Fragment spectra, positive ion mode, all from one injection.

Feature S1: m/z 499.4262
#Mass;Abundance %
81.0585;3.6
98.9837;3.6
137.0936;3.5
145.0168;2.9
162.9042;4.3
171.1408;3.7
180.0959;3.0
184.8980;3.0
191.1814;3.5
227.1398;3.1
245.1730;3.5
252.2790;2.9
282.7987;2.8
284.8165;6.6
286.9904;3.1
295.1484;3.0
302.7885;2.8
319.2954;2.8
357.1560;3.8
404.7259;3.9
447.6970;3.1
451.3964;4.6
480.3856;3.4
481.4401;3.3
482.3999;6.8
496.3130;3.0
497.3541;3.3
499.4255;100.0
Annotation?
Best ion formula, uncertain: C32H55N2O2+. RT = 498 s

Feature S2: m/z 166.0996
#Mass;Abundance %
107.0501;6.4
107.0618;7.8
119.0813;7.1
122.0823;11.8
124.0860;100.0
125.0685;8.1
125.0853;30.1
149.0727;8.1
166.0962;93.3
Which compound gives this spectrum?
Small ions: 107.0501 C7H7O+. No formula scored well. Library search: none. RT = 499 s

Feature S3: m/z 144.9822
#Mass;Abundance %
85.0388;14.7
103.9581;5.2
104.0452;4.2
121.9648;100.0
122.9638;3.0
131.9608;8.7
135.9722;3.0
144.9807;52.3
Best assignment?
Reads as inorganic or metal-containing ion. Confidence 0.80. RT = 505 s

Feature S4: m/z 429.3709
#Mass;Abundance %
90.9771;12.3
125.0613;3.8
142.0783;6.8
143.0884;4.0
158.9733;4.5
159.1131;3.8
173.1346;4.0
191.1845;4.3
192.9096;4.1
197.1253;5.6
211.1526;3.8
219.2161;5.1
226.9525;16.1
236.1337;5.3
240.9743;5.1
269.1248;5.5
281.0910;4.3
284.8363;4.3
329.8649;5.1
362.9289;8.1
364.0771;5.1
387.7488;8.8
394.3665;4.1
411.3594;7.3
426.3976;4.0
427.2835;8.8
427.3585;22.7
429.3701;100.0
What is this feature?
Best ion formula, uncertain: C29H49O2+. This scan alone may not settle the call. RT = 507 s

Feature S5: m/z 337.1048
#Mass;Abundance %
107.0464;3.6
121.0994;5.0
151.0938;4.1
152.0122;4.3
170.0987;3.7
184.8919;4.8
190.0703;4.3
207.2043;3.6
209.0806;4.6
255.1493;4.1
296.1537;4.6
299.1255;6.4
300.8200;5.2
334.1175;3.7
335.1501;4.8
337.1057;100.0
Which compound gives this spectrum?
Best ion formula, uncertain: C18H18NaO5+. This scan alone may not settle the call. RT = 507 s

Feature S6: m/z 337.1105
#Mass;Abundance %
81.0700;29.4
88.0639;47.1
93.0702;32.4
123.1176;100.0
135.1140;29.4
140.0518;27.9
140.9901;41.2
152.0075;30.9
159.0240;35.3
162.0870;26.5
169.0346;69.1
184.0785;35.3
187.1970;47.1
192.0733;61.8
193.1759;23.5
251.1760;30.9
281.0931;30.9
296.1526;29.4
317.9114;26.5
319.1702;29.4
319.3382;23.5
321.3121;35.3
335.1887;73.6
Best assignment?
Small ions: 123.1176 C9H15+, 93.0702 C7H9+, 81.0700 C6H9+. No formula scored well. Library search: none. RT = 510 s

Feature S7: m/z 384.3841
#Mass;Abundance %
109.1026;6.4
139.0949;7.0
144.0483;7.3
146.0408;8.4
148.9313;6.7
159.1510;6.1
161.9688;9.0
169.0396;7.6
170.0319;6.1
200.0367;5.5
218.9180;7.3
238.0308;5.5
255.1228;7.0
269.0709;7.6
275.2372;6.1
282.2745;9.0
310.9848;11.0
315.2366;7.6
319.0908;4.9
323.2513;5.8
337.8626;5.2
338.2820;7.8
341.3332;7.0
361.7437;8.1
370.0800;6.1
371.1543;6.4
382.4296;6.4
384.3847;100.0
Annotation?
Best ion formula, uncertain: C24H50NO2+. RT = 510 s

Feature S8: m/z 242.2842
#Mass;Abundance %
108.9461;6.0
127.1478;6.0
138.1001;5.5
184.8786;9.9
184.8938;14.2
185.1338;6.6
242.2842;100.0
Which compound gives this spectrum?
Best ion formula, uncertain: C16H36N+. RT = 512 s

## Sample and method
Species: Homo sapiens
Mass spectrometer: impact
Study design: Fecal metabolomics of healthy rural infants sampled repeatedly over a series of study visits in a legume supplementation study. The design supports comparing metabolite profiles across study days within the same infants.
Extract: ethanol-water (9:1)
Clinical group: healthy
Material: feces
Time: day 24
Method: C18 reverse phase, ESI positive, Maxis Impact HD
Dataset: Malawi Legume Study
